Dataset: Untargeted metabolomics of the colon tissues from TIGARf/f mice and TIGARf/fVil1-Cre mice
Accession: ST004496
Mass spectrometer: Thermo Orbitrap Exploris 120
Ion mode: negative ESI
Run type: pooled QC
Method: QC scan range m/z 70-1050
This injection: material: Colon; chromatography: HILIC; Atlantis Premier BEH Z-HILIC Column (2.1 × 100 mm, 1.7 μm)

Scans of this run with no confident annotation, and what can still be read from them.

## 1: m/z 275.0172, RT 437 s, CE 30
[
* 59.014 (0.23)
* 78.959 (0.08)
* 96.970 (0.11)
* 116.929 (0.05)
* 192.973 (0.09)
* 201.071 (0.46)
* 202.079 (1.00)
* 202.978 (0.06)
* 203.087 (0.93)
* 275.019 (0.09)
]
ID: Composition C6H12O10P-; not identified further. Much of the strong signal is not assigned to this ion. The spectrum may be mixed.

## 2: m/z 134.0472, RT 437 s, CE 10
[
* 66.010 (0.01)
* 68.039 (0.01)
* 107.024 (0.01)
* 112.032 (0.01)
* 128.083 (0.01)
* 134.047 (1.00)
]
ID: Composition C5H4N5-; not identified further.

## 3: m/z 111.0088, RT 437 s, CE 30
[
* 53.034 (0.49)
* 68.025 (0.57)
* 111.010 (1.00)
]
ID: Composition C5H3O3-; not identified further. A better scan would help confirm this. The spectrum may be mixed.

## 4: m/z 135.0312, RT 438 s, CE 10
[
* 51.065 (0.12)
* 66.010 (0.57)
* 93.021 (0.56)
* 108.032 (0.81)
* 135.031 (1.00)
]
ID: Composition C5H3N4O-; not identified further. (p = 1.00) The spectrum may be mixed.

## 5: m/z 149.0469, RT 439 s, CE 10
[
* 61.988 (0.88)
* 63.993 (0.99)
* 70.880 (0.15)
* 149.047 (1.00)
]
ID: Ion formula probably C6H5N4O-. Much of the strong signal is not assigned to this ion. The spectrum may be mixed.

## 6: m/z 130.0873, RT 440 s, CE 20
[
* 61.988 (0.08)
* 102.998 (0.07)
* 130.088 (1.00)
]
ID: Composition C6H12NO2-; not identified further. A better scan would help confirm this.

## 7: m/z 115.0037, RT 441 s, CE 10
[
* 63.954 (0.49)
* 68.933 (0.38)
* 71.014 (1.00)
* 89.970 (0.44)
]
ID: Likely formula C4H4O4 ([M-H]-, ion C4H3O4-). The spectrum may be mixed.

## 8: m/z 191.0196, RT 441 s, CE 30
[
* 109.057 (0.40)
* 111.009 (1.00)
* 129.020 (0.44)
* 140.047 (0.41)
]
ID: [M-H]- of C6H8O7; a weak lead is Citric acid, O=C(O)CC(O)(CC(=O)O)C(=O)O or something close to it. (p = 0.53).
Structure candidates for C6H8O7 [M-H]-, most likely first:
- Citric acid, O=C(O)CC(O)(CC(=O)O)C(=O)O 37%
- 2-(dioxiran-3-ylmethyl)-2-hydroxybutanedioic acid, O=C(O)CC(O)(CC1OO1)C(=O)O 5%
- 4,5-dehydro-glucuronic acid, O=C(O)C1=C(O)C(O)C(O)C(O)O1 4%
- none of these 54%
Annotated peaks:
- 111.009 C5H3O3- (loss of CH4O4)
- 129.020 C5H5O4- (loss of CH2O3)

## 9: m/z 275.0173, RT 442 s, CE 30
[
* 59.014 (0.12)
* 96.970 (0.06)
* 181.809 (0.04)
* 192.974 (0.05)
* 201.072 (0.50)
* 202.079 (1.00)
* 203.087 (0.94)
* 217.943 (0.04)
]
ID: Composition C6H12O10P-; not identified further. Much of the strong signal is not assigned to this ion. The spectrum may be mixed.

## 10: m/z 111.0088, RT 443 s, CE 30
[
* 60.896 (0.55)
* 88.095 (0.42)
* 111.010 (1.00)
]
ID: Composition C5H3O3-; not identified further. A better scan would help confirm this. The spectrum may be mixed.

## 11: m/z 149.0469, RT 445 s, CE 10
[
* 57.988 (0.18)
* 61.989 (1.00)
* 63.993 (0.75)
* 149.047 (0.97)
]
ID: Ion formula probably C6H5N4O-. The spectrum may be mixed.

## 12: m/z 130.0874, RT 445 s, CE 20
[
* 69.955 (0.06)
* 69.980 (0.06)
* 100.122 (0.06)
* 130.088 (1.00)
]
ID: Composition C6H12NO2-; not identified further.

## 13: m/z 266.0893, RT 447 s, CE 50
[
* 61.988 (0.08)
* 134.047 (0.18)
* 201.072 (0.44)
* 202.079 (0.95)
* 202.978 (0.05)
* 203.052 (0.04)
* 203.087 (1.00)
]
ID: Ion formula probably C10H12N5O4-. Much of the strong signal is not assigned to this ion.

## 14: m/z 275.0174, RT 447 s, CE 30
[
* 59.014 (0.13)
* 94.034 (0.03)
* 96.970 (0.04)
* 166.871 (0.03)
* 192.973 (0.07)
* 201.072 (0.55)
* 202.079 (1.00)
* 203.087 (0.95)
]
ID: Composition C6H12O10P-; not identified further. Much of the strong signal is not assigned to this ion. The spectrum may be mixed.

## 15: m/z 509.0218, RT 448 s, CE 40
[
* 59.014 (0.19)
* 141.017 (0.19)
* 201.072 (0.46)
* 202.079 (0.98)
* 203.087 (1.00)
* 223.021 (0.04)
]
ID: Reads as copper adduct ion (CuC15H18N4O12-). (p = 0.65)

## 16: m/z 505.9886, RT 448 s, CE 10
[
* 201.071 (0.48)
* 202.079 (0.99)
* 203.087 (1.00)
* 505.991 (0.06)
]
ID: Reads as copper adduct ion (CuC13H18N3O12Cl-). (p = 0.57)

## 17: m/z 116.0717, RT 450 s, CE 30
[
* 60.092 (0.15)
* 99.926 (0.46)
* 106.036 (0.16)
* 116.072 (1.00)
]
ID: Ion formula probably C5H10NO2-.

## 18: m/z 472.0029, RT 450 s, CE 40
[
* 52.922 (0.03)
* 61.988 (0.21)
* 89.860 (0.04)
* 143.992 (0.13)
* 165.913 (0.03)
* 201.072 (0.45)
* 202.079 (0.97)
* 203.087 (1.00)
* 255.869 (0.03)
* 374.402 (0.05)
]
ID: Reads as copper adduct ion (CuC14H16N3O10Na-). (p = 0.63)

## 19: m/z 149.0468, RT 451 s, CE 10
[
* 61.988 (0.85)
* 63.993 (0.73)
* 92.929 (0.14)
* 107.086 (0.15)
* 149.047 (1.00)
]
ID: Ion formula probably C6H5N4O-. Much of the strong signal is not assigned to this ion. The spectrum may be mixed.

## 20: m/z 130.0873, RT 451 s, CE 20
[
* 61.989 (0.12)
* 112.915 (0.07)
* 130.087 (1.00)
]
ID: Composition C6H12NO2-; not identified further. A better scan would help confirm this.

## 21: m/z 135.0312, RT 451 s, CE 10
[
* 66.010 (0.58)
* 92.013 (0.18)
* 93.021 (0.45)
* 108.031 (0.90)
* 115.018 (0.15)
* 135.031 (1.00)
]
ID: Composition C5H3N4O-; not identified further. (p = 1.00) The spectrum may be mixed.

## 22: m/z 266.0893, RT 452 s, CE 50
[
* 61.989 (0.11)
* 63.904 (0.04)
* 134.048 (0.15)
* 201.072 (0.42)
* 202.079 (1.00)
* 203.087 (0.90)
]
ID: Ion formula probably C10H12N5O4-. Much of the strong signal is not assigned to this ion.

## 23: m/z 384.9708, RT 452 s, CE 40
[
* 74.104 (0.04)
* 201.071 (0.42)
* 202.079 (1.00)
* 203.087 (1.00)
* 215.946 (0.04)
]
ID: Ranked ion formulas (unconfirmed): C16H11Cl2O5S-, score 0.17. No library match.

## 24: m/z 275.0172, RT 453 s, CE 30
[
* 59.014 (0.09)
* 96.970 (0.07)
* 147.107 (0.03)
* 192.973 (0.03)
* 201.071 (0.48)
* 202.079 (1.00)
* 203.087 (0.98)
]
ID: Composition C6H12O10P-; not identified further. Much of the strong signal is not assigned to this ion. The spectrum may be mixed.

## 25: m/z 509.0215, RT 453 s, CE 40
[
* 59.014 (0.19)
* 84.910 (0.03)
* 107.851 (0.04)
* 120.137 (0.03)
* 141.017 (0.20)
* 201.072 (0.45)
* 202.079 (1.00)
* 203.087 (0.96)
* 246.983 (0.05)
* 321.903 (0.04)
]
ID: Reads as copper adduct ion (CuC15H18N4O12-). (p = 0.65)

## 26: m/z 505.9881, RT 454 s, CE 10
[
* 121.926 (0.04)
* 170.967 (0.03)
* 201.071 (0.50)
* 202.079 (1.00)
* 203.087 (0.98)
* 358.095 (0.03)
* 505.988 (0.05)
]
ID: Reads as copper adduct ion (CuC13H18N3O12Cl-). (p = 0.57)

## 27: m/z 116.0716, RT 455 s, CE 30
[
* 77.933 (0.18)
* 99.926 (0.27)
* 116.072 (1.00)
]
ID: Ion formula probably C5H10NO2-. A better scan would help confirm this.

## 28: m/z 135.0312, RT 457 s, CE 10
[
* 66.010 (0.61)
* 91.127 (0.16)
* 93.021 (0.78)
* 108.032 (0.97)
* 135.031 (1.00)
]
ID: Composition C5H3N4O-; not identified further. (p = 1.00) The spectrum may be mixed.

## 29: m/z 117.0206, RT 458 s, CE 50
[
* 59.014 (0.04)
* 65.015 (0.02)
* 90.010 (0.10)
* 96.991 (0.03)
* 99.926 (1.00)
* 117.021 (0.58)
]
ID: Reads as inorganic or metal-containing ion. A better scan would help confirm this. (p = 0.78) The spectrum may be mixed.

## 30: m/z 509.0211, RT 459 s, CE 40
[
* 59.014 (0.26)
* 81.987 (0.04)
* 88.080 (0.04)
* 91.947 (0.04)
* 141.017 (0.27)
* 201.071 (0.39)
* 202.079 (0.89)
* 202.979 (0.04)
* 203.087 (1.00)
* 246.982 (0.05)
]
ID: Reads as copper adduct ion (CuC15H18N4O12-). (p = 0.65)

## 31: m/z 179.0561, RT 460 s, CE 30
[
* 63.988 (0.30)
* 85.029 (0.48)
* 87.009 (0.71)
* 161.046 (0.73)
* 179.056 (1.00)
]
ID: Likely formula C6H12O6 ([M-H]-, ion C6H11O6-). (p = 0.88).
Structure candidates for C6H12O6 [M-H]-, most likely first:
- myo-Inositol, OC1C(O)C(O)C(O)C(O)C1O 43%
- none of these 57%
Annotated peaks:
- 85.029 C4H5O2- (loss of C2H6O4)
- 87.009 C3H3O3- (loss of C3H8O3)
- 161.046 C6H9O5- (loss of H2O)
- 179.056 C6H11O6- precursor

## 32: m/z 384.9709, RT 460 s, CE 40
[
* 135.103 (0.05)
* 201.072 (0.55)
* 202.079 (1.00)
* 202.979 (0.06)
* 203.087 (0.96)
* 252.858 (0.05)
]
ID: By mass alone: 135.103 C6H15O3-. Ranked ion formulas (unconfirmed): C16H11Cl2O5S-, score 0.17. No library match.

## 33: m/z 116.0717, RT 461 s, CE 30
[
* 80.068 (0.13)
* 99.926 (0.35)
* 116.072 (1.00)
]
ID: Ion formula probably C5H10NO2-.

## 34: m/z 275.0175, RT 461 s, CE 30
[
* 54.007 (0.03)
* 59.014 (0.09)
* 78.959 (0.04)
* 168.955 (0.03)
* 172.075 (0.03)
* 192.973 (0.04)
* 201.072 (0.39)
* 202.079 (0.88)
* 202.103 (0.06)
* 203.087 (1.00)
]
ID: Composition C6H12O10P-; not identified further. Much of the strong signal is not assigned to this ion. The spectrum may be mixed.
